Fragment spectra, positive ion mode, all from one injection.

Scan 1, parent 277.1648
55.0181:3 69.0699:4[C5H9+] 79.0541:3 81.0699:35[C6H9+] 83.0490:5[C5H7O+] 85.0283:3 93.0698:4 109.0648:46[C7H9O+] 111.0441:25[C6H7O2+] 119.0492:3 127.0754:23[C7H11O2+] 130.0653:6 132.0807:5 137.0598:73[C8H9O2+] 146.0603:3 155.0703:25 159.0914:8 173.0810:100[C8H13O4+] 188.0699:4 231.1131:7 241.1435:13[C13H21O4+ loss of 2 H2O] 259.1539:6[C13H23O5+ loss of H2O]
Which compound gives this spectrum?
Tentative composition C13H25O6+. This ion alone may not settle the call. (p = 0.87). Eluted at 263 s.

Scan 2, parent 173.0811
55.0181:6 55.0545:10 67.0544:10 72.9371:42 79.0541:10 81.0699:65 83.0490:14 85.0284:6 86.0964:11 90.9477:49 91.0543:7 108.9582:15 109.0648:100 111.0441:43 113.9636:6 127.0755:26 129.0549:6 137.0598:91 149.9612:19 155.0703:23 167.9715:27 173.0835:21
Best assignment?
Mass differences fit H2O to 155.0703, 2 H2O to 137.0598, CH2O2 to 127.0755, CH2O2 + H2O to 109.0648. Fragments with one fitting formula: 155.0703 C8H11O3+, 129.0549 C6H9O3+, 127.0755 C7H11O2+, 111.0441 C6H7O2+, 109.0648 C7H9O+, 85.0284 C4H5O2+, 83.0490 C5H7O+, 81.0699 C6H9+, 79.0541 C6H7+, 67.0544 C5H7+, 55.0545 C4H7+, 55.0181 C3H3O+. Formula: undetermined. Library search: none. Eluted at 265 s.

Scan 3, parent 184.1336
55.0547:25[C4H7+] 57.0703:17[C4H9+] 58.0290:56[C2H4NO+] 67.0544:9[C5H7+] 79.0545:17[C6H7+] 83.0858:16[C6H11+] 97.1014:9[C7H13+ loss of C3H5NO2] 100.0759:10[C5H10NO+ from *CCCC(=O)NC] 107.0859:28[C8H11+ loss of C2H7NO2] 113.9645:16 114.9651:9 116.9723:22 117.9799:32 124.0842:14 124.1128:10[C8H14N+ loss of C2H4O2] 125.0968:16[C8H13O+ loss of C2H5NO] 135.0810:12[C9H11O+ loss of CH7NO] 141.9837:10 142.0502:19 156.1387:30[C9H18NO+ loss of CO] 170.1187:9 184.1331:100[C10H18NO2+ (precursor)]
Best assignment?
[M+H-H2O]+ of C10H19NO3, probably 9-(methylamino)-9-oxononanoic acid, CNC(=O)CCCCCCCC(=O)O. (p = 0.71). Eluted at 252 s.
Structure candidates for C10H19NO3 [M+H-H2O]+, most likely first: 71% 9-(methylamino)-9-oxononanoic acid, CNC(=O)CCCCCCCC(=O)O; 29% something else

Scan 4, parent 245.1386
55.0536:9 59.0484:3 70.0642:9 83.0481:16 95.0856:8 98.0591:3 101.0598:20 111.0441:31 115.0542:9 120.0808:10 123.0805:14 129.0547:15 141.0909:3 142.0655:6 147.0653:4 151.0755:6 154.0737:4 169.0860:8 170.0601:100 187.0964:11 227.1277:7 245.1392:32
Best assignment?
The ion is C12H21O5+. A better scan would help confirm this. Eluted at 264 s.

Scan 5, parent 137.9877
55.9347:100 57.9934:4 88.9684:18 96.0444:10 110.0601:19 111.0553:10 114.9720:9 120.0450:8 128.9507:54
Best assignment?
Likely inorganic or metal-containing ion. (p = 0.80). Eluted at 271 s.

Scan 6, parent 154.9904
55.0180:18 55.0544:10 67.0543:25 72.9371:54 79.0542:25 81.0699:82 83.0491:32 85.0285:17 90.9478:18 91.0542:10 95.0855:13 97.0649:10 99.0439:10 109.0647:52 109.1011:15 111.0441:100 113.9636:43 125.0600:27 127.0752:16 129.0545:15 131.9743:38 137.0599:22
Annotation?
Likely iron adduct ion: FeC4H7N2O+. A better scan would help confirm this. (p = 0.87). Eluted at 265 s.

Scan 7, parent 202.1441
55.0545:6[C4H7+] 57.0701:10[C4H9+] 58.0290:22[C2H4NO+] 67.0545:2 69.0699:4[C5H9+] 79.0542:5[C6H7+] 81.0700:3 83.0856:7[C6H11+] 97.1012:6[C7H13+] 100.0758:4 107.0856:12[C8H11+ loss of C2H9NO3] 123.0801:2 124.0840:5 124.1122:4 125.0963:10[C8H13O+ loss of C2H7NO2] 135.0806:7[C9H11O+ loss of CH9NO2] 144.0739:3 152.0793:5 153.0912:4[C9H13O2+ loss of CH7NO] 156.1383:8[C9H18NO+ loss of CH2O2] 170.1177:3 184.1333:100[C10H18NO2+ loss of H2O]
Identity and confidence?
[M+H]+ of C10H19NO3, probably 9-(methylamino)-9-oxononanoic acid, CNC(=O)CCCCCCCC(=O)O. Class: Fatty Acyls. (p = 0.73). Eluted at 252 s.
Structure candidates for C10H19NO3 [M+H]+, most likely first: 73% 9-(methylamino)-9-oxononanoic acid, CNC(=O)CCCCCCCC(=O)O; 27% something else

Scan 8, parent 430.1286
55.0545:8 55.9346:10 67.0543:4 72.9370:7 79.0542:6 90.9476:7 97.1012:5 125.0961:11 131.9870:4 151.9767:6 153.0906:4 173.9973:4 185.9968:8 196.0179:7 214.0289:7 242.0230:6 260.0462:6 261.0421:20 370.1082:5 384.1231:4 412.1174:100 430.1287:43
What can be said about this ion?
Mass differences fit H2O to 412.1174. Fragments with one fitting formula: 125.0961 C8H13O+, 79.0542 C6H7+, 55.0545 C4H7+. Candidate ion formulas, none certain: C17H24N3O8S+, score 0.33. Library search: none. Eluted at 274 s.

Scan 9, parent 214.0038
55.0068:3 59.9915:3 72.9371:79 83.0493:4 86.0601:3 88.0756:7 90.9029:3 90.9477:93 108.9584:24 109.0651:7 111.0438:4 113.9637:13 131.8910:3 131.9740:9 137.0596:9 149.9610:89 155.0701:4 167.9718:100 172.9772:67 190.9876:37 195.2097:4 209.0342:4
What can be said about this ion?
Likely inorganic or metal-containing ion. (p = 0.80). Eluted at 251 s.

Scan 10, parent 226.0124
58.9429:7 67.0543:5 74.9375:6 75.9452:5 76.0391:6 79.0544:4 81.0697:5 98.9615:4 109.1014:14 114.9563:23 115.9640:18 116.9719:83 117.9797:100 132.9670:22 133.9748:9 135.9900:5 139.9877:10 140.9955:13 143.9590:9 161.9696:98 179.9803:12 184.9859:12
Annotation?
Likely inorganic or metal-containing ion. (p = 0.80). Eluted at 260 s.

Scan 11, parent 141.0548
55.9456:7 57.9349:9 58.9329:6 67.0543:50[C5H7+ loss of C2H2O3] 70.0652:5 71.0492:88[C4H7O+ loss of C3H2O2] 75.9451:6 81.0334:13[C5H5O+ loss of C2H4O2] 81.0700:9 91.0688:6 95.0492:60[C6H7O+ loss of CH2O2] 95.0854:28 98.9613:6 102.9564:4 113.0597:73[C6H9O2+ loss of CO] 116.9720:100 117.9697:10 117.9798:19 123.0443:7[C7H7O2+ loss of H2O] 123.0805:5 125.9721:7 141.0552:25[C7H9O3+ (precursor)]
What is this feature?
The ion is C7H9O3+. (p = 0.99). Eluted at 250 s.

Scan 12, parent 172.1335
55.0545:9[C4H7+] 59.0494:6[C3H7O+] 67.0543:84[C5H7+] 69.0699:4 71.9293:5 72.9371:5 81.0699:11[C6H9+ loss of C3H9NO2] 83.0855:9[C6H11+ loss of C3H7NO2] 89.9399:10 90.9477:4 93.0700:3 95.0856:8[C7H11+ loss of C2H7NO2] 107.9505:8 109.1012:100[C8H13+ loss of CH5NO2] 111.0805:4 119.0857:7[C9H11+ loss of 2 H2O + NH3] 125.9612:10 130.9666:8 137.0966:4[C9H13O+ loss of H2O + NH3] 148.9771:35 155.1068:9[C9H15O2+ loss of NH3] 172.1330:3[C9H18NO2+ (precursor)]
Identity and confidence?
C9H18NO2+; most likely C9H14O2 as [M+NH4]+. No structure assigned. (p = 0.89). Eluted at 252 s.

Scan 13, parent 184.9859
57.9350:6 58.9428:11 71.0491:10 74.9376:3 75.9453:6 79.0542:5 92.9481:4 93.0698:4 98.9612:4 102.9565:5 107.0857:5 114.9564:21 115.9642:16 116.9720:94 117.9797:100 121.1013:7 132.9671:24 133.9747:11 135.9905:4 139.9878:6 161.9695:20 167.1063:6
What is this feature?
Likely inorganic or metal-containing ion. (p = 0.80). Eluted at 256 s.

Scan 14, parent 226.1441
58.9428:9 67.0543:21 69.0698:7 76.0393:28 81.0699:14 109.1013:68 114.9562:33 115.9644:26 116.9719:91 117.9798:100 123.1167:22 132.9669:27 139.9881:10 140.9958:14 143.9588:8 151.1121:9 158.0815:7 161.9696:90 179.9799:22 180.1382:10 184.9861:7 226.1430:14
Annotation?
The ion is C12H20NO3+. A better scan would help confirm this. Some main peaks are unassigned, so the spectrum may be mixed. Eluted at 258 s.

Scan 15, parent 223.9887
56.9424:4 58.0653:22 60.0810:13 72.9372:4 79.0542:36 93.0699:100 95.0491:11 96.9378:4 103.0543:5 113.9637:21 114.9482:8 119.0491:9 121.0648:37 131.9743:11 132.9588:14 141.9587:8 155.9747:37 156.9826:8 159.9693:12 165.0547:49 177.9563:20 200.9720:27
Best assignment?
Likely inorganic or metal-containing ion. A better scan would help confirm this. (p = 0.78). Eluted at 269 s.

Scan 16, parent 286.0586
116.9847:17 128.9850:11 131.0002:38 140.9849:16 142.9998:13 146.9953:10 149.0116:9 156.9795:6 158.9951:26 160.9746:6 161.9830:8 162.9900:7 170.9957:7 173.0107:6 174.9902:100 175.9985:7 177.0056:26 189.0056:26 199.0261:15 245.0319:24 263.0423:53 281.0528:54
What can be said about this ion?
Likely nickel adduct ion: NiC11H18NO4+. (p = 0.62). Eluted at 274 s.

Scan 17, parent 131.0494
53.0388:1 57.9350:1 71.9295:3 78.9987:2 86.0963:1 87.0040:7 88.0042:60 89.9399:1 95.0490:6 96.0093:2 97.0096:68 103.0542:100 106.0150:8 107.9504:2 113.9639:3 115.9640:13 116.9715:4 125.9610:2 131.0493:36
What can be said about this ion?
[M+H-H2O]+ of C9H8O2; best candidate, uncertain: Cinnamic acid, O=C(O)C=Cc1ccccc1. Some main peaks are unassigned, so the spectrum may be mixed. Eluted at 271 s.

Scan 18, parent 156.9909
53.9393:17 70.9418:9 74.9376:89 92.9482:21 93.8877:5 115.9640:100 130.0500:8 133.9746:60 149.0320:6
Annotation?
Likely inorganic or metal-containing ion. (p = 0.80). Eluted at 269 s.

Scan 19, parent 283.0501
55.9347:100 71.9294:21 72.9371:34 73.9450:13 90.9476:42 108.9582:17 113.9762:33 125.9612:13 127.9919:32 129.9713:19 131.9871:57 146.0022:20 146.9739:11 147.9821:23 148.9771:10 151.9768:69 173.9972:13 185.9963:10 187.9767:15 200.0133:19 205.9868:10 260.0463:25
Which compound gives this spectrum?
Likely inorganic or metal-containing ion. (p = 0.80). Eluted at 274 s.

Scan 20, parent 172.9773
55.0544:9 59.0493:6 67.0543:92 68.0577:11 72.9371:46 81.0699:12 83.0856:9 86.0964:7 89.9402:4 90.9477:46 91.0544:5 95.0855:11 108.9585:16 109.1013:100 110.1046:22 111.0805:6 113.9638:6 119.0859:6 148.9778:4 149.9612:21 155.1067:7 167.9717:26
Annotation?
Likely inorganic or metal-containing ion. A better scan would help confirm this. (p = 0.78). Eluted at 253 s.

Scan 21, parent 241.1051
55.0181:8[C3H3O+] 67.0544:19[C5H7+] 79.0541:8[C6H7+] 81.0699:10[C6H9+] 93.0698:29[C7H9+] 95.0799:8 95.0854:40[C7H11+] 101.0233:18[C4H5O3+] 109.0648:8[C7H9O+] 109.1011:19[C8H13+] 119.0856:100[C9H11+] 121.0648:16[C8H9O+] 123.0804:6[C8H11O+] 137.0961:75[C9H13O+] 155.1068:8[C9H15O2+ loss of CH3NaO3] 165.0909:12[C10H13O2+ loss of H5NaO3] 169.1012:6 187.1117:9 201.1123:48[C10H17O4+ loss of HNaO] 205.1219:24 223.1322:15 241.1050:87[C10H18NaO5+ (precursor)]
What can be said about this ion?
C10H18NaO5+; most likely C10H18O5 as [M+Na]+. No structure assigned. This ion alone may not settle the call. (p = 0.86). Eluted at 262 s.

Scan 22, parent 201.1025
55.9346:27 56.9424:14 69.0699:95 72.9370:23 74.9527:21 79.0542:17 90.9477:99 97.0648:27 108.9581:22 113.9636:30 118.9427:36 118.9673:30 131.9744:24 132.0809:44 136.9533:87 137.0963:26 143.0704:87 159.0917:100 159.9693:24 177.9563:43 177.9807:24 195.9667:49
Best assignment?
The ion is C12H13N2O+. A better scan would help confirm this. Some main peaks are unassigned, so the spectrum may be mixed. Eluted at 260 s.

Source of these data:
Source: Mus musculus
Acquired on: Q Exactive
Preparation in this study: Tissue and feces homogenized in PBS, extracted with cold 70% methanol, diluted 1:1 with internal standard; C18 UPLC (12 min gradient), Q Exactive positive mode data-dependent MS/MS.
Material: blood serum
Extract: 70% methanol
Study: BAAT knockout mouse metabolome
